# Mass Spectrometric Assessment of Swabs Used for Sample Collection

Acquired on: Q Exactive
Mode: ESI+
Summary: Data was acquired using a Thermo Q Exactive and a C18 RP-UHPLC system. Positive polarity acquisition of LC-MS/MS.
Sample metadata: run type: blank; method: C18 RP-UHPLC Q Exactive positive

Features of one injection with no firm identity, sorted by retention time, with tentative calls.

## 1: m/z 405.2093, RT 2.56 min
69.0339 6 C4H5O+
78.9597 5
85.0285 17 C4H5O2+
87.0441 5 C4H7O2+
97.0285 7 C5H5O2+
106.0295 5
107.0493 10 C7H7O+
124.0395 11
137.0600 100 C8H9O2+
138.0634 11
149.0598 7 C9H9O2+
153.0551 5 C8H9O3+
159.0804 5 C11H11O+
161.0595 4 C10H9O2+
165.1032 4
167.0707 8 C9H11O3+
176.1751 5
181.0502 17 C9H9O4+
184.9415 5
251.0843 5
268.0815 54
269.0844 6
347.1682 48 C14H28NaO8+ loss of C3H6O
359.1115 6
Assignment: Ion C17H34NaO9+, likely [M+Na]+ of C17H34O9; structure open. This ion alone may not settle the call.

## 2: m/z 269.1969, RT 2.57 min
70.0655 100 C4H8N+
112.0870 69 C5H10N3+
269.1971 14 C13H25N4O2+ (precursor)
Assignment: Best ion formula, uncertain: C13H25N4O2+.

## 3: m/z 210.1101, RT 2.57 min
69.0338 18 C4H5O+
71.0496 20 C4H7O+
81.0701 13 C6H9+
85.0649 13 C5H9O+
93.0701 22 C7H9+
95.0493 16 C6H7O+
95.0858 13 C7H11+
99.0441 35 C5H7O2+
107.0856 21 C8H11+
109.0648 22 C7H9O+
121.0646 9 C8H9O+ loss of CH8NNaO2
121.1011 11 C9H13+ loss of H4NNaO3
123.0437 9 C7H7O2+ loss of C2H10NNaO
123.0806 20 C8H11O+ loss of CH6NNaO2
125.0600 18 C7H9O2+ loss of C2H8NNaO
125.0960 10 C8H13O+ loss of CH4NNaO2
131.0858 10
133.1012 21
135.0807 13 C9H11O+ loss of H6NNaO2
137.0958 9 C9H13O+ loss of H4NNaO2
149.0960 24
151.0758 16 C9H11O2+ loss of H6NNaO
151.1121 44
153.0911 28 C9H13O2+ loss of H4NNaO
164.1066 16
191.1070 11
193.0862 19
210.1098 100 C9H17NNaO3+ (precursor)
Assignment: Ion C9H17NNaO3+, likely [M+Na]+ of C9H17NO3; structure open. This ion alone may not settle the call.

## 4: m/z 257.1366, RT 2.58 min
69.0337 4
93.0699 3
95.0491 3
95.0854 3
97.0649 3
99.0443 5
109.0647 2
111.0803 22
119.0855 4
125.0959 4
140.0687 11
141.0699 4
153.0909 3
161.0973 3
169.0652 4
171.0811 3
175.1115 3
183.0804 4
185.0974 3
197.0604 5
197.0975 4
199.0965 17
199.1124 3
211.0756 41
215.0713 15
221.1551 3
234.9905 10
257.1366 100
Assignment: Small ions: 119.0855 C9H11+, 111.0803 C7H11O+, 109.0647 C7H9O+, 97.0649 C6H9O+, 95.0854 C7H11+, 95.0491 C6H7O+, 93.0699 C7H9+.

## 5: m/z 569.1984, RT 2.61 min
51.9736 5
100.0599 6
175.0367 85 C8H8NaO3+
334.9332 7
569.1997 100 C28H34NaO11+ (precursor)
Assignment: Ion C28H34NaO11+, likely [M+Na]+ of C28H34O11; structure open. A better scan would help confirm this.

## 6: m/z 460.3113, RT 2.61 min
87.0442 6 C4H7O2+
89.0598 100 C4H9O2+
133.0860 75 C6H13O3+
177.1123 23 C8H17O4+
221.1385 4 C10H21O5+
415.2538 15 C18H39O10+ loss of C2H7N
460.3132 5 C20H46NO10+ (precursor)
Assignment: Tentatively PEG-10EO, CCOCCOCCOCCOCCOCCOCCOCCOCCOCCO (C20H42O10, [M+NH4]+).
Possible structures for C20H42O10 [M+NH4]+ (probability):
0.55 PEG-10EO, CCOCCOCCOCCOCCOCCOCCOCCOCCOCCO
0.45 not listed

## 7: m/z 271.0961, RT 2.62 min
55.0184 5 C3H3O+
91.0543 14 C7H7+
107.0492 6 C7H7O+
119.0492 17 C8H7O+
121.0649 6 C8H9O+
137.0598 9 C8H9O2+
141.0698 6 C11H9+
149.0597 5 C9H9O2+
153.0699 17 C12H9+
155.0856 16 C12H11+
165.0700 64 C13H9+
181.0648 12 C13H9O+ loss of C3H6O3
183.0806 63 C13H11O+ loss of C3H4O3
184.0832 4
193.0640 25 C14H9O+ loss of C2H6O3
196.0519 5
207.0439 6
210.0676 5
211.0755 67 C14H11O2+ loss of C2H4O2
212.0819 9
221.0598 25 C15H9O2+ loss of CH6O2
225.0909 5 C15H13O2+ loss of CH2O2
228.0783 7 C14H12O3+•
229.0748 6
239.0702 13 C15H11O3+ loss of CH4O
242.0939 8 C15H14O3+•
243.1019 7 C15H15O3+ loss of CO
271.0963 100 C16H15O4+ (precursor)
Assignment: Tentatively COc1cc(C=Cc2ccc(O)c(C=O)c2)ccc1O or a related isomer (C16H14O4, [M+H]+).
Possible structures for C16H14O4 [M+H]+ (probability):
0.12 COc1cc(C=Cc2ccc(O)c(C=O)c2)ccc1O
0.05 COc1cc(C=Cc2ccc(O)cc2)cc(C=O)c1O (in silico)
0.83 not listed

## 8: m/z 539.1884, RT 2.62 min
175.0368 57 C8H8NaO3+
539.1889 100 C27H32NaO10+ (precursor)
Assignment: Best ion formula, uncertain: C27H32NaO10+.
Possible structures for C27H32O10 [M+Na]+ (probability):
0.29 COc1cc(C(O)C(CO)Oc2ccc(C(O)C(CO)c3ccc(O)c(OC)c3)cc2OC)ccc1O
0.71 not listed

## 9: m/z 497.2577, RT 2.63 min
479.2467 62 C20H40NaO11+ loss of H2O
480.2512 8
497.2580 100 C20H42NaO12+ (precursor)
Assignment: Tentatively OCCOCCOCCOCCOCCOOCCOCCOCCOCCOCCO or a related isomer (C20H42O12, [M+Na]+). This ion alone may not settle the call.

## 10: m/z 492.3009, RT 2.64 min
87.0442 100 C4H7O2+
89.0597 37 C4H9O2+
113.0596 19 C6H9O2+
131.0705 10 C6H11O3+
133.0859 17 C6H13O3+
Assignment: Tentatively OCCOCCOCCOCCOCCOOCCOCCOCCOCCOCCO or a related isomer (C20H42O12, [M+NH4]+).
Possible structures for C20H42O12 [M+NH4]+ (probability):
0.20 OCCOCCOCCOCCOCCOOCCOCCOCCOCCOCCO
0.80 not listed

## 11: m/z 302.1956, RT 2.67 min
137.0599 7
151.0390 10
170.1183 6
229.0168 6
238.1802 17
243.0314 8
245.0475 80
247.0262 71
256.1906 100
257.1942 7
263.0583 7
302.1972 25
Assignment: Ion formula C15H28NO5+; adduct and structure open. A better scan would help confirm this.

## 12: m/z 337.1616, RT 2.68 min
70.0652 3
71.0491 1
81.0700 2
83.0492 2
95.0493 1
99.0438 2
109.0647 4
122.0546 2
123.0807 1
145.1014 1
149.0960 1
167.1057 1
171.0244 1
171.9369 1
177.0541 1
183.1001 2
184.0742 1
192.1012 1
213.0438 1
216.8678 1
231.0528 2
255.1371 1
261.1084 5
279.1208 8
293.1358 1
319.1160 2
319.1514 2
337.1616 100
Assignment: Precursor loses H2O to 319.1514. Small ions: 149.0960 C10H13O+, 145.1014 C11H13+, 123.0807 C8H11O+, 109.0647 C7H9O+, 95.0493 C6H7O+, 83.0492 C5H7O+, 81.0700 C6H9+, 71.0491 C4H7O+, 70.0652 C4H8N+. Possible markers: 70.0652 (proline immonium).

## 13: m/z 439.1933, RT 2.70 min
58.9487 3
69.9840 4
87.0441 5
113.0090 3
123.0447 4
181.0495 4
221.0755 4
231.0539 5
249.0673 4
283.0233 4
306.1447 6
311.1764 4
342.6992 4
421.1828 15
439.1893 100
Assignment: Precursor loses H2O to 421.1828. Small ions: 123.0447 C7H7O2+, 87.0441 C4H7O2+.

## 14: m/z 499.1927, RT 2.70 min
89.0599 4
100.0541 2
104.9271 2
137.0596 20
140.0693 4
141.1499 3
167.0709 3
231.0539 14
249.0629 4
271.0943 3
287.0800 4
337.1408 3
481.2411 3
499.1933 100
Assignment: Best ion formula, uncertain: C25H32NaO9+. This ion alone may not settle the call.

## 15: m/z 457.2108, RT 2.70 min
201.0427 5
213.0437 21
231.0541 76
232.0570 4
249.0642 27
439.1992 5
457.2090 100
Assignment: Candidate ion formulas, none certain: C20H33N4O6S+, score 0.32.

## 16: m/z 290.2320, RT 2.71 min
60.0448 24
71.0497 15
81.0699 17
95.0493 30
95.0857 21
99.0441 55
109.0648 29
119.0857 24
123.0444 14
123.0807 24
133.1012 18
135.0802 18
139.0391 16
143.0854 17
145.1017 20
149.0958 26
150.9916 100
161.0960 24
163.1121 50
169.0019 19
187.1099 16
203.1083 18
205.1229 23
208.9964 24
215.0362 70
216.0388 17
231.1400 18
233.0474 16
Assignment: Small ions: 81.0699 C6H9+, 71.0497 C4H7O+, 60.0448 C2H6NO+.

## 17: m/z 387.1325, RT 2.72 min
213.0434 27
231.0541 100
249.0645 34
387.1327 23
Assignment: Candidate ion formulas, none certain: C15H23N4O6S+, score 0.12.

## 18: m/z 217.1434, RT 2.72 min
55.0183 5 C3H3O+
55.0547 69 C4H7+
57.0340 31 C3H5O+
67.0546 17 C5H7+
69.0338 6 C4H5O+
69.0702 15 C5H9+
79.0544 39 C6H7+
81.0700 20 C6H9+
83.0493 7 C5H7O+
83.0857 39 C6H11+
97.1012 100 C7H13+
107.0855 37 C8H11+
125.0961 53 C8H13O+ loss of C3H8O3
143.1067 6 C8H15O2+ loss of C3H6O2
217.1436 69 C11H21O4+ (precursor)
Assignment: Tentatively the lipid MG 8:0;O (C11H22O5, [M+H-H2O]+).

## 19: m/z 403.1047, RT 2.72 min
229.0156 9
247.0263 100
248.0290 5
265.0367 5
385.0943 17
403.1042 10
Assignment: Reads as iron adduct ion (FeC16H27O8+).
